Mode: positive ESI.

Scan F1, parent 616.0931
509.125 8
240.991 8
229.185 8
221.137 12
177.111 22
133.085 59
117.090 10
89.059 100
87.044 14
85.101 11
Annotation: No annotation. RT 2.1 min. Collision energy 35.

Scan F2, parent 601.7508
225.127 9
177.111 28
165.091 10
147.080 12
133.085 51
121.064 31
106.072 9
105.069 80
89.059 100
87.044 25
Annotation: No annotation. The spectrum may be mixed. RT 2.1 min. Collision energy 35.

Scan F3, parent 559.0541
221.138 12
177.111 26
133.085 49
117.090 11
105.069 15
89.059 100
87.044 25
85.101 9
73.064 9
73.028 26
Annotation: Tentative formulas, best first: C25H21O11P2+, score 0.13. RT 2.1 min. Collision energy 35.

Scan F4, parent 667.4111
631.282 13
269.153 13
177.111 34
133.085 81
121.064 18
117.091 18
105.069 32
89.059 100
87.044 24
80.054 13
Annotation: Reads as multiply charged ion. Another ion of the same compound would help confirm this. The spectrum may be mixed. RT 2.2 min. Collision energy 35.

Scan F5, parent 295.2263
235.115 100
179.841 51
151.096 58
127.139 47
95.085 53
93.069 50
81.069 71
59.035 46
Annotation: Composition C18H31O3+; not identified further. A better scan would help confirm this. RT 2.2 min. Collision energy 35.

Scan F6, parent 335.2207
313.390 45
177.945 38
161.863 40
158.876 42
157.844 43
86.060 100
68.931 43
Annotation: Composition C20H31O4+; not identified further. A better scan would help confirm this. Much of the strong signal is not assigned to this ion. RT 2.2 min. Collision energy 35.

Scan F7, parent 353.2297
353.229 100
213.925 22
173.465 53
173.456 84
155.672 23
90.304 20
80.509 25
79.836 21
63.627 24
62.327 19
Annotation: Ion formula probably C18H34NaO5+. A better scan would help confirm this. Much of the strong signal is not assigned to this ion. RT 2.2 min. Collision energy 35.

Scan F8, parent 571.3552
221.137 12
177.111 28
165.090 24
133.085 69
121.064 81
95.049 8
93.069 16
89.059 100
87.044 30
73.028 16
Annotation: Reads as multiply charged ion. Another ion of the same compound would help confirm this. The spectrum may be mixed. RT 2.2 min. Collision energy 35.

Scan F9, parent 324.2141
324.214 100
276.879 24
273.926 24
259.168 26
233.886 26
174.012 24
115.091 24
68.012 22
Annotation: Ion formula probably C16H31NNaO4+. A better scan would help confirm this. The spectrum may be mixed. RT 2.2 min. Collision energy 35.

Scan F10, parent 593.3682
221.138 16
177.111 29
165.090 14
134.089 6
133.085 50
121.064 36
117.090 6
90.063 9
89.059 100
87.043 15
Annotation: Reads as multiply charged ion. Another ion of the same compound would help confirm this. The spectrum may be mixed. RT 2.2 min. Collision energy 35.

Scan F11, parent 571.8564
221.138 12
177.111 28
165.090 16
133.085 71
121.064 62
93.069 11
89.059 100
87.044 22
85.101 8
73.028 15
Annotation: No confident match or formula. The spectrum may be mixed. RT 2.2 min. Collision energy 35.

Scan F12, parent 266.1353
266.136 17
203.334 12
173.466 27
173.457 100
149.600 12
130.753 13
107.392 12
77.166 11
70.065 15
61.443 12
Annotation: Composition C12H21NNaO4+; not identified further. Another ion of the same compound would help confirm this. Much of the strong signal is not assigned to this ion. The spectrum may be mixed. RT 2.2 min. Collision energy 35.

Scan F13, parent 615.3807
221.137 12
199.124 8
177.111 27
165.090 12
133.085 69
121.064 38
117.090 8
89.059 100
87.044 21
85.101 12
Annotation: Not annotated. The spectrum may be mixed. RT 2.2 min. Collision energy 35.

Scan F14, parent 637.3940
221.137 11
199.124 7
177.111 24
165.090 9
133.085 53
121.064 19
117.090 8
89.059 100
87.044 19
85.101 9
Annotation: No confident match or formula. The spectrum may be mixed. RT 2.2 min. Collision energy 35.

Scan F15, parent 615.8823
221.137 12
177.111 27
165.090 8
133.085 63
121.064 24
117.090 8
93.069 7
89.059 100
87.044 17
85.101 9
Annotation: Not annotated. The spectrum may be mixed. RT 2.3 min. Collision energy 35.

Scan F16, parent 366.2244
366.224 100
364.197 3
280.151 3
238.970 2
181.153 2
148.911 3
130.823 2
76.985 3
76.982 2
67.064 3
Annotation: Composition C18H33NNaO5+; not identified further. Another ion of the same compound would help confirm this. RT 2.3 min. Collision energy 35.

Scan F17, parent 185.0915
185.091 7 C8H13N2O3+ (precursor)
139.987 11
125.070 18 C6H9N2O+ (C2H4O2 lost)
117.979 41
116.971 34
98.961 11
98.060 20 C5H8NO+ (C3H5NO2 lost)
97.076 10 C5H9N2+ (C3H4O3 lost)
90.055 9 C3H8NO2+ (C5H5NO lost)
68.049 100 C4H6N+ (C4H7NO3 lost)
Annotation: Ion formula probably C8H13N2O3+. RT 2.3 min. Collision energy 35.
Chance of each structure for C8H12N2O3 [M+H]+: 15% CC(NC(=O)C1CC=CN1)C(=O)O (in silico); 4% S,R,R-cyclo(Ala, OHPro), CC1N=C(O)C2CC(O)CN2C1=O; 4% NC1CC2CCC(C(=O)O)N2C1=O; 77% other

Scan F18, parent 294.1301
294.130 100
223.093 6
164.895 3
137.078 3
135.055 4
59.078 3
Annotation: Composition C13H21NNaO5+; not identified further. Another ion of the same compound would help confirm this. RT 2.3 min. Collision energy 35.

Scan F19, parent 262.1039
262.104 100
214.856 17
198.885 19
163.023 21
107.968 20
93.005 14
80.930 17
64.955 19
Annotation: Composition C12H17NNaO4+; not identified further. Another ion of the same compound would help confirm this. RT 2.3 min. Collision energy 35.

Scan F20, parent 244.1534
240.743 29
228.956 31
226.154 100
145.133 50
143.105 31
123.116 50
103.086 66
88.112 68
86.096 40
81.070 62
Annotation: Composition C12H22NO4+; not identified further. A better scan would help confirm this. Much of the strong signal is not assigned to this ion. RT 2.3 min. Collision energy 35.

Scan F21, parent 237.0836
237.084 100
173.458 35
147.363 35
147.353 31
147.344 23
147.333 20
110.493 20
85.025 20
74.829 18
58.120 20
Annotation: Composition C9H14N2NaO4+; not identified further. Another ion of the same compound would help confirm this. Much of the strong signal is not assigned to this ion. RT 2.3 min. Collision energy 35.

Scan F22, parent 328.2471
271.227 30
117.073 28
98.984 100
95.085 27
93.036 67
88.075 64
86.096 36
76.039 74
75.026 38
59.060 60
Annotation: Ion formula probably C18H34NO4+. A better scan would help confirm this. RT 2.4 min. Collision energy 35.

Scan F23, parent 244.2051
244.205 100 C17H26N+ (precursor)
226.154 3
172.112 4 C12H14N+ (C5H12 lost)
142.085 4
103.086 3
86.096 5 C5H12N+ (C12H14 lost)
72.080 4 C4H10N+ (C13H16 lost)
Annotation: [M+H]+ of C17H25N; best candidate, uncertain: Phencyclidine, c1ccc(C2(N3CCCCC3)CCCCC2)cc1. RT 2.4 min. Collision energy 35.
Chance of each structure for C17H25N [M+H]+: 61% Phencyclidine, c1ccc(C2(N3CCCCC3)CCCCC2)cc1; 4% 6-phenyl-2-propyl-2-azabicyclo[4.2.1]nonane, CCCN1CCCC2(c3ccccc3)CCC1C2; 3% 3-Methyl-PCPy, Cc1cccc(C2(N3CCCC3)CCCCC2)c1; 32% other

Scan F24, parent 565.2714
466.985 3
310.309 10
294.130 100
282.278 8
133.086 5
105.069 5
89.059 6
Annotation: Unassigned. The spectrum may be mixed. RT 2.4 min. Collision energy 35.

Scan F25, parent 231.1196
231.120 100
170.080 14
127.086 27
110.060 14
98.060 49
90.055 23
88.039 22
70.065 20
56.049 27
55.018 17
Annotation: Unknown. RT 2.4 min. Collision energy 35.

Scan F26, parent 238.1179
210.123 100 C10H16N3O2+ (CO lost)
182.128 45 C9H16N3O+ (C2O2 lost)
170.044 63
139.086 34 C7H11N2O+ (C4H5NO2 lost)
133.085 51
126.054 44 C6H8NO2+ (C5H8N2O lost)
111.091 39 C6H11N2+ (C5H5NO3 lost)
89.059 59
86.059 36 C4H8NO+ (C7H8N2O2 lost)
70.065 79 C4H8N+ (C7H8N2O3 lost)
Annotation: Ion formula probably C11H16N3O3+. RT 2.5 min. Collision energy 35.

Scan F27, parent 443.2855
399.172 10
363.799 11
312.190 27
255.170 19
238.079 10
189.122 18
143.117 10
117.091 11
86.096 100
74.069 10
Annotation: No confident match or formula. RT 2.5 min. Collision energy 35.

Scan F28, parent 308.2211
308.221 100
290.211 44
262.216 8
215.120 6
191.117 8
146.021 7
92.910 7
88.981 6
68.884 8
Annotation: Mass differences fit H2O to 290.211, CH2O2 to 262.216. RT 2.5 min. Collision energy 35.

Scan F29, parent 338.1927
338.193 100 C16H29NNaO5+ (precursor)
320.181 7 C16H27NNaO4+ (H2O lost)
300.888 5
271.219 5
163.135 4 C11H17N+•
Annotation: Ion formula probably C16H29NNaO5+. RT 2.5 min. Collision energy 35.

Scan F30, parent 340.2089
340.208 100 C16H31NNaO5+ (precursor)
110.872 9
81.058 7
76.039 8 C2H6NO2+
70.065 23 C4H8N+
Annotation: Likely formula C16H31NO5 ([M+Na]+, ion C16H31NNaO5+). Another ion of the same compound would help confirm this. RT 2.5 min. Collision energy 35.

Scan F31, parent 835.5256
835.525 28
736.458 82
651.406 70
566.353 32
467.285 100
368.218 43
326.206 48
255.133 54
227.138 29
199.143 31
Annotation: Unknown. RT 2.5 min. Collision energy 35.

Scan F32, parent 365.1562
365.155 26 C14H30KO8+ (precursor)
347.145 100 C14H28KO7+ (H2O lost)
329.930 3
329.134 8 C14H26KO6+ (2 H2O lost)
268.828 3
127.158 3
74.924 3
Annotation: [M+K]+ of C14H30O8, probably heptaethylene glycol, OCCOCCOCCOCCOCCOCCOCCO. Another ion of the same compound would help confirm this. RT 2.5 min. Collision energy 35.

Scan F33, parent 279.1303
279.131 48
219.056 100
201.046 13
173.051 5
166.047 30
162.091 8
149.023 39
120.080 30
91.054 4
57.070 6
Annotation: Composition C12H20N2NaO4+; not identified further. Another ion of the same compound would help confirm this. The spectrum may be mixed. RT 2.6 min. Collision energy 35.

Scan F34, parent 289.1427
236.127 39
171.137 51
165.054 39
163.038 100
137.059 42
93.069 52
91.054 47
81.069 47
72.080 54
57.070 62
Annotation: Unassigned. RT 2.6 min. Collision energy 35.

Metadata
Organism or sample type: Homo sapiens
Mass spectrometer: Obitrap ID-X Tribrid
This injection: time: 834 days post-mortem; decomposition stage: Skeletonised; clinical group: deceased body donor; material: tibial bone; method: HILIC, positive ESI, metabolomics
Data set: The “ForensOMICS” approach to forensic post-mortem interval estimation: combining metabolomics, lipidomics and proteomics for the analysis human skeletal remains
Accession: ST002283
